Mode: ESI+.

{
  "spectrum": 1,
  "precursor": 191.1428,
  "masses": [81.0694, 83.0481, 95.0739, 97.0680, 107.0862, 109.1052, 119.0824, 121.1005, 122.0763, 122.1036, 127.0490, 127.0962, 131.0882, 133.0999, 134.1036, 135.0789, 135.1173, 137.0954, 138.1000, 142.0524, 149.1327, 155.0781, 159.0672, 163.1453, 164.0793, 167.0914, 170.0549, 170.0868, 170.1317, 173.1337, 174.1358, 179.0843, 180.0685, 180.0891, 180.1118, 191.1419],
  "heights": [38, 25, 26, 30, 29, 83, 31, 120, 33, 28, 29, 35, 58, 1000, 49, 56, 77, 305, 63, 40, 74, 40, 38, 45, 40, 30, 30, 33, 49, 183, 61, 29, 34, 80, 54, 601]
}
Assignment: Composition C13H19O+; not identified further. A better scan would help confirm this. Observed at 3.4 min.

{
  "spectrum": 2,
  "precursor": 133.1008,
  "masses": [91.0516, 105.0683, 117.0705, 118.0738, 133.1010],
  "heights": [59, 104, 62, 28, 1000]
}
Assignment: Composition C10H13+; not identified further. A better scan would help confirm this. Observed at 3.4 min.

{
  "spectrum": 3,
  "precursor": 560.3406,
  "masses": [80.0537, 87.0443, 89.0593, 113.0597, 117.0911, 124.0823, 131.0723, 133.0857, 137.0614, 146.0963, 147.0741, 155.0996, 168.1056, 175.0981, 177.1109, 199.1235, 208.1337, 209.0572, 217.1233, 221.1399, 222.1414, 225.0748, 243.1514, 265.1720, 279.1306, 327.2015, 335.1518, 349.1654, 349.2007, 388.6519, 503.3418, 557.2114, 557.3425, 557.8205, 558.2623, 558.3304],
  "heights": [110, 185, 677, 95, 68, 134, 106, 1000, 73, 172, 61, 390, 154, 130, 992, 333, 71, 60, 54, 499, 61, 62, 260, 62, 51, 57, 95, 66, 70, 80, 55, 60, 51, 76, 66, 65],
  "annotation": ["", "C4H7O2+", "C4H9O2+", "C6H9O2+", "C6H13O2+", "", "C9H9N+•", "C6H13O3+", "", "C10H12N+", "", "", "", "C11H13NO+•", "C8H17O4+", "", "C12H18NO2+", "", "", "C13H19NO2+•", "", "C11H13O5+", "", "", "", "C14H31O8+", "", "", "", "", "", "", "", "", "", ""]
}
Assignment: Tentative composition C28H50NO10+. A better scan would help confirm this. Observed at 3.4 min.

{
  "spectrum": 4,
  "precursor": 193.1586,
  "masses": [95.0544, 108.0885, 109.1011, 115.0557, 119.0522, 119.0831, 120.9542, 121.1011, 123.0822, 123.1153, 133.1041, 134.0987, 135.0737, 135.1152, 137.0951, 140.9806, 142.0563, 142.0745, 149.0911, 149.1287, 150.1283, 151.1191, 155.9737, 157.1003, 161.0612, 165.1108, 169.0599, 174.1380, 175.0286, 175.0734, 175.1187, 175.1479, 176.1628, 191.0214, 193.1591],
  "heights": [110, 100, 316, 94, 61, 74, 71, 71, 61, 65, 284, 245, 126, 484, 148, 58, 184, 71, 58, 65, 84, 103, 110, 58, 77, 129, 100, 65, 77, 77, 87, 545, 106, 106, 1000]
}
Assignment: Composition C13H21O+; not identified further. Observed at 3.4 min.

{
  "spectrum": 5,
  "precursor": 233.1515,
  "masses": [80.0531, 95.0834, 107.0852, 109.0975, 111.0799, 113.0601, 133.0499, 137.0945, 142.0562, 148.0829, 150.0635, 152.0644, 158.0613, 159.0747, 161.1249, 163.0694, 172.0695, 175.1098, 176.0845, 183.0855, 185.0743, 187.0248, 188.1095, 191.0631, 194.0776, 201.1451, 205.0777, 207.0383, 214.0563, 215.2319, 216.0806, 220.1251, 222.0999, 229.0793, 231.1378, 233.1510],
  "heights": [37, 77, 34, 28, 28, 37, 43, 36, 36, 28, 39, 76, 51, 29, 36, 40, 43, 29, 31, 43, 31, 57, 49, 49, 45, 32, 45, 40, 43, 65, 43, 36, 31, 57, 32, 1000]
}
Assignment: Composition C13H22NaO2+; not identified further. Another ion of the same compound would help confirm this. Observed at 3.4 min.

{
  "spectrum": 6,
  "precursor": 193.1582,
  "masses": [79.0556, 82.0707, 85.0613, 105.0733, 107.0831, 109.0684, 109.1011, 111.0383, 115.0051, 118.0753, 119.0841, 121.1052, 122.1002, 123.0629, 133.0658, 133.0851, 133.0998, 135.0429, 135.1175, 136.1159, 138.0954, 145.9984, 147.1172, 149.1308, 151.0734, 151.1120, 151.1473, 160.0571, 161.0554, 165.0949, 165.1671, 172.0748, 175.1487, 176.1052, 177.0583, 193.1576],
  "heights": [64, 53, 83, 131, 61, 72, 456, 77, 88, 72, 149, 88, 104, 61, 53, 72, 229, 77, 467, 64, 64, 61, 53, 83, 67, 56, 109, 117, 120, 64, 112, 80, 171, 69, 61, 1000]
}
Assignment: Composition C13H21O+; not identified further. Observed at 3.4 min.

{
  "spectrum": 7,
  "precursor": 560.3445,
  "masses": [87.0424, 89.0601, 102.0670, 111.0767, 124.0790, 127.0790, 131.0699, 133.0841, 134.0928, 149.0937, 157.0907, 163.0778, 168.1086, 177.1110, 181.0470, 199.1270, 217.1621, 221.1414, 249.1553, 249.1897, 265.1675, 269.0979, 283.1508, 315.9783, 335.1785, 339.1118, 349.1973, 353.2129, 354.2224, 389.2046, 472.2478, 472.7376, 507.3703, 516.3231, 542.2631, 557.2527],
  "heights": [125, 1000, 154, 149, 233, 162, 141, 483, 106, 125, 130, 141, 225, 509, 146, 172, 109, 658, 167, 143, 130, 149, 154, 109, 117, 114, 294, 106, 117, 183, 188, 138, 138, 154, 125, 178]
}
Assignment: Tentative composition C28H50NO10+. A better scan would help confirm this. Observed at 3.4 min.

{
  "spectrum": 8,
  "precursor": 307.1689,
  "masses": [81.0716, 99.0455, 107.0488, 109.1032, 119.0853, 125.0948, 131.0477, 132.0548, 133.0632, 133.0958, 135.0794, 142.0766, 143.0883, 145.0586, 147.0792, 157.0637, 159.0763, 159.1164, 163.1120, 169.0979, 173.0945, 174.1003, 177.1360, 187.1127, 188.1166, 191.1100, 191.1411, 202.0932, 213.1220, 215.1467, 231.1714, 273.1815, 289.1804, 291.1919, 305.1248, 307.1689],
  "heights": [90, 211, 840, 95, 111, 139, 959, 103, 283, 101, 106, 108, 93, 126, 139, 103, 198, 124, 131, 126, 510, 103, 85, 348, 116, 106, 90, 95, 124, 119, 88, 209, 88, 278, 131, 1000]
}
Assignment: Tentative composition C21H23O2+. Possibly formed in the source. Observed at 3.4 min.
